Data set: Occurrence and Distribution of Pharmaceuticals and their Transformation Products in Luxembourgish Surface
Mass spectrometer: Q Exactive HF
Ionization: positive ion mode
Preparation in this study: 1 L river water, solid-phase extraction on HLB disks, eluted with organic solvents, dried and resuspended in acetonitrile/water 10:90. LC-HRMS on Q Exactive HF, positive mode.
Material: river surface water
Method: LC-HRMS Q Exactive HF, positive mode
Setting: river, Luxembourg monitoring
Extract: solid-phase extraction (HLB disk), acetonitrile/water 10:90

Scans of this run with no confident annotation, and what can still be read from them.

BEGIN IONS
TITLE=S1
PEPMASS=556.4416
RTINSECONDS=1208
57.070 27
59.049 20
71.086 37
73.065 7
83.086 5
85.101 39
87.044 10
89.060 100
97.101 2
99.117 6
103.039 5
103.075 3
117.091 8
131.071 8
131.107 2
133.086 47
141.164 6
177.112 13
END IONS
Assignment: [M+NH4]+ of C28H58O9; probably Octaethylene glycol monododecyl ether, CCCCCCCCCCCCOCCOCCOCCOCCOCCOCCOCCOCCO or a near isomer. Class: Organooxygen compounds. (p = 0.73).
Candidates for C28H58O9 [M+NH4]+, with the chance of each: Octaethylene glycol monododecyl ether, CCCCCCCCCCCCOCCOCCOCCOCCOCCOCCOCCOCCO 0.73; something else 0.27
Assigned peaks: 57.070 C4H9+; 59.049 C3H7O+; 71.086 C5H11+; 73.065 C4H9O+; 83.086 C6H11+; 85.101 C6H13+; 87.044 C4H7O2+; 89.060 C4H9O2+; 99.117 C7H15+; 103.039 C4H7O3+; 117.091 C6H13O2+; 131.071 C6H11O3+; 133.086 C6H13O3+; 141.164 C10H21+; 177.112 C8H17O4+

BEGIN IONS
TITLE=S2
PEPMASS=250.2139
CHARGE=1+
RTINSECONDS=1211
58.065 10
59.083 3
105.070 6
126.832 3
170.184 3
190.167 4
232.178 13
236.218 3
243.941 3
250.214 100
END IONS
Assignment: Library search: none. Formula: undetermined. Small ions: 58.065 C3H8N+.

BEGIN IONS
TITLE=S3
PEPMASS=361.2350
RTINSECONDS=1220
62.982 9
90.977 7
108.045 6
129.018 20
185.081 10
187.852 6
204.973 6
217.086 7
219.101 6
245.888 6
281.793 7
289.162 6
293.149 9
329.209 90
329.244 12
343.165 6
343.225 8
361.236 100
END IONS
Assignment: Best ion formula, uncertain: C20H34NaO4+. (p = 0.79).
Assigned peaks: 129.018 C5H5O4+; 185.081 C9H13O4+; 329.209 C19H30NaO3+ loss of CH4O; 343.225 C20H32NaO3+ loss of H2O; 361.236 precursor
